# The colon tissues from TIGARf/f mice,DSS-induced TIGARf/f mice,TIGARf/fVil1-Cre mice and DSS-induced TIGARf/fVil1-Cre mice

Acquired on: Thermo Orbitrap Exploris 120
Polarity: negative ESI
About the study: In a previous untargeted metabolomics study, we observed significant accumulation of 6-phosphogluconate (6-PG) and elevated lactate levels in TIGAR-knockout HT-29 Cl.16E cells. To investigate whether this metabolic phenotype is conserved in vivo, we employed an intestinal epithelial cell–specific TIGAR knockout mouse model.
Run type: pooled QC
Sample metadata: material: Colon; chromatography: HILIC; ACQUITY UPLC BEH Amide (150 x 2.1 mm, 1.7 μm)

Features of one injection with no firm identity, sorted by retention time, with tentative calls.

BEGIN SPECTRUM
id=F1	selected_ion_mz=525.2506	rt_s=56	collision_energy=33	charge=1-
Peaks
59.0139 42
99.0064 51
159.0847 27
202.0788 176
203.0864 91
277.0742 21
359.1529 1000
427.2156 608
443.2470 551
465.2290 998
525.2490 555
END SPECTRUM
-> Mass differences fit C2H4O2 to 465.2290. Formula candidates: C31H33N4O4- (score 0.33, explains 85%). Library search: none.

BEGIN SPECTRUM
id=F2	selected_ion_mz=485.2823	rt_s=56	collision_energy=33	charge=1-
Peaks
53.9210 46
62.9641 35
78.9590 13 (O3P-)
202.0788 66
203.0859 30
280.1240 19 (C15H21O3P-•)
421.3093 16
469.2507 79 (C28H38O4P- (loss of CH4))
470.2556 10
485.2819 1000 (precursor)
END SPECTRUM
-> Best ion formula, uncertain: C29H42O4P-.
Possible structures for C29H43O4P [M-H]- (probability): CC(C)(C)c1cc2c(c(C(C)(C)C)c1)OP(=O)(O)Oc1c(cc(C(C)(C)C)cc1C(C)(C)C)C2 0.34; other 0.66

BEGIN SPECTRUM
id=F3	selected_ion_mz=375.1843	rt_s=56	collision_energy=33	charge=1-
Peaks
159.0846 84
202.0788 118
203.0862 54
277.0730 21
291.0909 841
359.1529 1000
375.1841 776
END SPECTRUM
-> Formula candidates: C20H28N2O3P- (score 0.52, explains 74%); C18H31O6S- (score 0.35, explains 88%). Top candidate: [M-H]- of C20H29N2O3P. If C20H28N2O3P-: peaks explained: 359.1529 C19H24N2O3P-, 291.0909 C14H16N2O3P-. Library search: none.

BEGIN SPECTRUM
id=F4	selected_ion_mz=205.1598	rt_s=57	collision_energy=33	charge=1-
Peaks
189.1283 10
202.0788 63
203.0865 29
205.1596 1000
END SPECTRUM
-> Composition C14H21O-; not identified further.

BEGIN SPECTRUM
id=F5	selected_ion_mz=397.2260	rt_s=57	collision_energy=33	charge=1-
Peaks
59.0138 13 (C2H3O2-)
79.9573 48
95.9522 13
96.9601 281 (HO4S-)
122.9755 18 (C2H3O4S-)
124.0771 19
125.0799 7
183.0126 25 (C8H7O3S-)
202.0788 111
203.0864 46
246.1573 13
254.9063 8
314.8740 11
339.1989 83
378.8630 7
397.2254 1000 (precursor)
END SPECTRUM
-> [M-H]- of C18H38O7S; a weak lead is 2-[2-(2-dodecoxyethoxy)ethoxy]ethyl hydrogen sulfate, CCCCCCCCCCCCOCCOCCOCCOS(=O)(=O)O or something close to it. Likely class: Organic sulfuric acids and derivatives.
Possible structures for C18H38O7S [M-H]- (probability): 2-[2-(2-dodecoxyethoxy)ethoxy]ethyl hydrogen sulfate, CCCCCCCCCCCCOCCOCCOCCOS(=O)(=O)O 0.59; other 0.41

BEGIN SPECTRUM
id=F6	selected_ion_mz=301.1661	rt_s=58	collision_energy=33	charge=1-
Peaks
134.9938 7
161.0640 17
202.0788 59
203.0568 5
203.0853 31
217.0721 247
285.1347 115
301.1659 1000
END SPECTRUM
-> Formula candidates: C15H25O6- (score 0.67, explains 60%). Top candidate: [M-H]- of C15H26O6. If C15H25O6-: peaks explained: 285.1347 C14H21O6-, 217.0721 C9H13O6-. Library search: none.

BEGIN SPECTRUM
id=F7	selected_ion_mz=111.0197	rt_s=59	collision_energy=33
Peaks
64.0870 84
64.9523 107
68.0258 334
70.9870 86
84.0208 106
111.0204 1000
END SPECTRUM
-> Composition C4H3N2O2-; not identified further. A better scan would help confirm this.

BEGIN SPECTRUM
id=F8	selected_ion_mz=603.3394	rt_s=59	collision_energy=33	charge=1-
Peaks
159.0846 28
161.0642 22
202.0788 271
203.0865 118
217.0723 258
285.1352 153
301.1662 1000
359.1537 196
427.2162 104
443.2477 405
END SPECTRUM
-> Possibly a dimer of the ion at 301.1662. Formula candidates: C31H55O7S2- (score 0.11, explains 98%). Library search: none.
